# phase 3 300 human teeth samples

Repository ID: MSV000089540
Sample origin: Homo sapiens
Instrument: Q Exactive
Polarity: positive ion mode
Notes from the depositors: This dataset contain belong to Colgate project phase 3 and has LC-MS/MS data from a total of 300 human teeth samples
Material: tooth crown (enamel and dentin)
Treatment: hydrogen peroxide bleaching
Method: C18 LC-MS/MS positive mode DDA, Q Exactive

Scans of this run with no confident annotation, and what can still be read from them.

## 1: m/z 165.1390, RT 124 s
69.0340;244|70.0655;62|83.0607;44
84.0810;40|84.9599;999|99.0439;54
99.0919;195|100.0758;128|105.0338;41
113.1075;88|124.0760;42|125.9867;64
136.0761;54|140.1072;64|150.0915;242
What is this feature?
Ion formula probably C10H17N2+. This scan alone may not settle the call. Much of the strong signal is not assigned to this ion.

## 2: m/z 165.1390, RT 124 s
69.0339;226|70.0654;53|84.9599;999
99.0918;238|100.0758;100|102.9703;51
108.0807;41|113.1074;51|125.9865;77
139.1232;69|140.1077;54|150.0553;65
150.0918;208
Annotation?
Ion formula probably C10H17N2+. This scan alone may not settle the call. Much of the strong signal is not assigned to this ion.

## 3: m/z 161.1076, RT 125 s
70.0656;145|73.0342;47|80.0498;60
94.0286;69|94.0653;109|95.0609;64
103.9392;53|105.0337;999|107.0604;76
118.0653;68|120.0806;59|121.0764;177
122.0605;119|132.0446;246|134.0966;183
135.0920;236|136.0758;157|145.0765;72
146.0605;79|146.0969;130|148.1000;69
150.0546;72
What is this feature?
Ion formula probably C10H13N2+. This scan alone may not settle the call. Much of the strong signal is not assigned to this ion.

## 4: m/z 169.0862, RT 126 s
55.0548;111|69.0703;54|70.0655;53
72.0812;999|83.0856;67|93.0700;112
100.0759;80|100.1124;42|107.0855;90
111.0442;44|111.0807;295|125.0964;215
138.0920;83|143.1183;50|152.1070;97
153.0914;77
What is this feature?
The ion is C9H13O3+. Much of the strong signal is not assigned to this ion.

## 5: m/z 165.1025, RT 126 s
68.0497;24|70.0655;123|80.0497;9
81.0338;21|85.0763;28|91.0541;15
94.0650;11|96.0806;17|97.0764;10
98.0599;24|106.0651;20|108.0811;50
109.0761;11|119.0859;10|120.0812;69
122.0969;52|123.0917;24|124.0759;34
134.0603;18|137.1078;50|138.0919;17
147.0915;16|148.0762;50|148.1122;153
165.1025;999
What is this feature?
The ion is C9H13N2O+. Estimated probability 0.99.
Assigned peaks: 68.0497 C4H6N+; 70.0655 C4H8N+; 80.0497 C5H6N+; 81.0338 C5H5O+; 85.0763 C4H9N2+; 91.0541 C7H7+; 94.0650 C6H8N+; 96.0806 C6H10N+; 97.0764 C5H9N2+; 98.0599 C5H8NO+; 106.0651 C7H8N+; 108.0811 C7H10N+; 109.0761 C6H9N2+; 120.0812 C8H10N+; 122.0969 C8H12N+; 123.0917 C7H11N2+; 124.0759 C7H10NO+; 134.0603 C8H8NO+; 137.1078 C8H13N2+; 138.0919 C8H12NO+; 147.0915 C9H11N2+; 148.0762 C9H10NO+; 165.1025 C9H13N2O+ (precursor)

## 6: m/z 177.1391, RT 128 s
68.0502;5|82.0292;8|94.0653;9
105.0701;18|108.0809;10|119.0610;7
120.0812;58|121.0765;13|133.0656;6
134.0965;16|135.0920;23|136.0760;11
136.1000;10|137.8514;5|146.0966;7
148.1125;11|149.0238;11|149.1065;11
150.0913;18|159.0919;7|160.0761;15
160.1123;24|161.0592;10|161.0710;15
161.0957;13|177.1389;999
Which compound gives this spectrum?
Likely formula C11H16N2 ([M+H]+, ion C11H17N2+). Estimated probability 0.77.
Assigned peaks: 68.0502 C4H6N+; 94.0653 C6H8N+; 105.0701 C8H9+; 108.0809 C7H10N+; 119.0610 C7H7N2+; 120.0812 C8H10N+; 121.0765 C7H9N2+; 134.0965 C9H12N+; 135.0920 C8H11N2+; 136.1000 C8H12N2+•; 146.0966 C10H12N+; 148.1125 C10H14N+; 160.1123 C11H14N+; 177.1389 C11H17N2+ (precursor)

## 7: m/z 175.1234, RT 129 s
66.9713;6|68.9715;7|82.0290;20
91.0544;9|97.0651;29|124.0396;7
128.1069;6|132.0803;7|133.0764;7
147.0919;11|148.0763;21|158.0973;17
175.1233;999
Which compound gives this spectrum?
The ion is C11H15N2+. This scan alone may not settle the call.

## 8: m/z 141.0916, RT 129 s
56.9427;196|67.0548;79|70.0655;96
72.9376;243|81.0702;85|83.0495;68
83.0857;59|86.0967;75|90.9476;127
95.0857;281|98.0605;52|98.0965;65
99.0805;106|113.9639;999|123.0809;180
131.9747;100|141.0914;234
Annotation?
Likely formula C8H12O2 ([M+H]+, ion C8H13O2+). Much of the strong signal is not assigned to this ion.

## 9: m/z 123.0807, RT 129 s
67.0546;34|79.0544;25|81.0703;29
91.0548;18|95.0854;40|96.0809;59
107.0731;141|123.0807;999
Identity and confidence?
Likely formula C8H10O ([M+H]+, ion C8H11O+).

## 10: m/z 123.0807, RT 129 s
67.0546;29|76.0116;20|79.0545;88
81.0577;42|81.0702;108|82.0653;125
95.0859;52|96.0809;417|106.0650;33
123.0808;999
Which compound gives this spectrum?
Likely formula C8H10O ([M+H]+, ion C8H11O+).

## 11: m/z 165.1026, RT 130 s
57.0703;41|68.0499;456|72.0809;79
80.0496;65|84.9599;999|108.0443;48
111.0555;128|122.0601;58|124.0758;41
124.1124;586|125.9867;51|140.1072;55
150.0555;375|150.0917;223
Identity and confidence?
Ion formula probably C9H13N2O+. This scan alone may not settle the call. Much of the strong signal is not assigned to this ion.

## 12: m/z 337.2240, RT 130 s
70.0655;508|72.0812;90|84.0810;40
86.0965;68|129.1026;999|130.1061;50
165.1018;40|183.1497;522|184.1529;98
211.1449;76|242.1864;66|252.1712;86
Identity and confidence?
Ion formula probably C17H29N4O3+. Another ion of the same compound would help confirm this. Estimated probability 0.63.
Assigned peaks: 70.0655 C4H8N+; 72.0812 C4H10N+; 84.0810 C5H10N+; 86.0965 C5H12N+; 129.1026 C6H13N2O+; 165.1018 C9H13N2O+; 183.1497 C10H19N2O+; 211.1449 C11H19N2O2+; 242.1864 C12H24N3O2+; 252.1712 C13H22N3O2+

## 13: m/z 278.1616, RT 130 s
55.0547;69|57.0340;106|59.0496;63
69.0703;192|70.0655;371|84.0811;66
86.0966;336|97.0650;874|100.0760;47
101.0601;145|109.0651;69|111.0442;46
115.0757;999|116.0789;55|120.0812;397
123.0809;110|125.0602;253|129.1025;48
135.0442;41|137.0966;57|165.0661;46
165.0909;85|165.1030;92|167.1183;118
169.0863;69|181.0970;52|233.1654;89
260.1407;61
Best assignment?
Ion formula probably C12H24NO6+. This scan alone may not settle the call. Estimated probability 0.66.
Assigned peaks: 55.0547 C4H7+; 57.0340 C3H5O+; 59.0496 C3H7O+; 69.0703 C5H9+; 97.0650 C6H9O+; 101.0601 C5H9O2+; 109.0651 C7H9O+; 111.0442 C6H7O2+; 115.0757 C6H11O2+; 123.0809 C8H11O+; 125.0602 C7H9O2+; 135.0442 C8H7O2+; 137.0966 C9H13O+; 165.0909 C10H13O2+; 169.0863 C9H13O3+

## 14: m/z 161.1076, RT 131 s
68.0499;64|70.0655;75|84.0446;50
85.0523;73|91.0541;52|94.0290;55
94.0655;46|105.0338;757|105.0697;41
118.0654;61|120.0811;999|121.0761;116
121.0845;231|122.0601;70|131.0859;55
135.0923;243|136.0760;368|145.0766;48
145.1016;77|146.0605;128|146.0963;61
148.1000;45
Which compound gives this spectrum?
Ion formula probably C10H13N2+. Much of the strong signal is not assigned to this ion.

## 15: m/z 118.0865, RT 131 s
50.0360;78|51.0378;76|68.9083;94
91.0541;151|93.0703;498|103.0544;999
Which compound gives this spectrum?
The ion is C5H12NO2+. This scan alone may not settle the call. Much of the strong signal is not assigned to this ion.

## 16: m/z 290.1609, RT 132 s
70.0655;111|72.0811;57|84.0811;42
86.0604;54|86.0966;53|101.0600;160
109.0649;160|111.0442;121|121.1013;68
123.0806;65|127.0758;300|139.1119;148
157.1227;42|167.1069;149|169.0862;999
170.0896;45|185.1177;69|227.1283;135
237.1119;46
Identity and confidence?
Likely formula C13H20O6 ([M+NH4]+, ion C13H24NO6+). Estimated probability 0.90.
Assigned peaks: 101.0600 C5H9O2+; 109.0649 C7H9O+; 111.0442 C6H7O2+; 121.1013 C9H13+; 123.0806 C8H11O+; 127.0758 C7H11O2+; 139.1119 C9H15O+; 157.1227 C9H17O2+; 167.1069 C10H15O2+; 169.0862 C9H13O3+; 185.1177 C10H17O3+; 227.1283 C12H19O4+; 237.1119 C13H17O4+
Structure candidates for C13H20O6 [M+NH4]+, most likely first: 6,8-dioxotridecanedioic acid, O=C(O)CCCCC(=O)CC(=O)CCCCC(=O)O: 5%; CCC1CC(=O)OC(C)CC(=O)OC(C)CC(=O)O1: 3%; CC(C)(CC(=O)CC(=O)CC(C)(C)C(=O)O)C(=O)O (in silico): 3%; none of these: 89%

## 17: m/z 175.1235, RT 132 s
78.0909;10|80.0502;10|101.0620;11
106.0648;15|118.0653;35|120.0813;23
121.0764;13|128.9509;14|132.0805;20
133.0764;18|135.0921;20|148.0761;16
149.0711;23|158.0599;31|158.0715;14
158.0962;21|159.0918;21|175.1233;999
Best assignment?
Likely formula C11H14N2 ([M+H]+, ion C11H15N2+). Estimated probability 0.84.
Assigned peaks: 80.0502 C5H6N+; 106.0648 C7H8N+; 118.0653 C8H8N+; 120.0813 C8H10N+; 121.0764 C7H9N2+; 132.0805 C9H10N+; 133.0764 C8H9N2+; 135.0921 C8H11N2+; 158.0962 C11H12N+; 159.0918 C10H11N2+; 175.1233 C11H15N2+ (precursor)
Structure candidates for C11H14N2 [M+H]+, most likely first: 5,6,8,9,10,10a-hexahydropyrrolo[2,1-a][2,6]naphthyridine, c1cc2c(cn1)CCN1CCCC21: 11%; spiro[3,4-dihydro-1H-quinoline-2,1'-cyclopropane]-7-amine, Nc1ccc2c(c1)NC1(CC2)CC1: 10%; 2-pyridin-3-yl-7-azabicyclo[2.2.1]heptane, c1cncc(C2CC3CCC2N3)c1: 5%; 2-methyl-6-(2,3,4,5-tetrahydropyridin-6-yl)pyridine, Cc1cccc(C2=NCCCC2)n1: 4%; none of these: 70%

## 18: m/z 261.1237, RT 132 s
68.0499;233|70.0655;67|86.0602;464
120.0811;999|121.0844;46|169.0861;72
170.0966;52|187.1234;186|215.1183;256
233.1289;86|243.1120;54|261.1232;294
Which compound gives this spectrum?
Likely cyclo(-L-Phe-D-6-Hyp), O=C1C(Cc2ccccc2)N=C(O)C2(O)CCCN12 or a close isomer (C14H16N2O3, [M+H]+). Estimated probability 0.73.
Assigned peaks: 68.0499 C4H6N+; 70.0655 C4H8N+; 86.0602 C4H8NO+; 120.0811 C8H10N+; 169.0861 C9H13O3+; 170.0966 C12H12N+; 187.1234 C12H15N2+; 215.1183 C13H15N2O+; 233.1289 C13H17N2O2+; 261.1232 C14H17N2O3+ (precursor)
Structure candidates for C14H16N2O3 [M+H]+, most likely first: cyclo(Phe-4-Hyp), O=C1C(Cc2ccccc2)N=C(O)C2CC(O)CN12: 30%; cyclo(-L-Phe-D-6-Hyp), O=C1C(Cc2ccccc2)N=C(O)C2(O)CCCN12: 22%; O=C1NC(Cc2ccccc2)C(=O)N2CCC(O)C12: 8%; 3S-hydroxylcyclo(S-Pro-S-Phe), O=C1NC(Cc2ccccc2)C(=O)N2C(O)CCC12: 6%; none of these: 34%

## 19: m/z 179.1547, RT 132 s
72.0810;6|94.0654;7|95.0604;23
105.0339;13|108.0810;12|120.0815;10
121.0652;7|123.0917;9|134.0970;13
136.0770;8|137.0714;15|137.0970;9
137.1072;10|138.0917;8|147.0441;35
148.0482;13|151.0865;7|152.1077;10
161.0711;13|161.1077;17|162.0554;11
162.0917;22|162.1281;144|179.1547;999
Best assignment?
Ion formula probably C11H19N2+. Estimated probability 0.77.
Assigned peaks: 72.0810 C4H10N+; 94.0654 C6H8N+; 95.0604 C5H7N2+; 108.0810 C7H10N+; 120.0815 C8H10N+; 123.0917 C7H11N2+; 134.0970 C9H12N+; 137.1072 C8H13N2+; 162.1281 C11H16N+; 179.1547 C11H19N2+ (precursor)
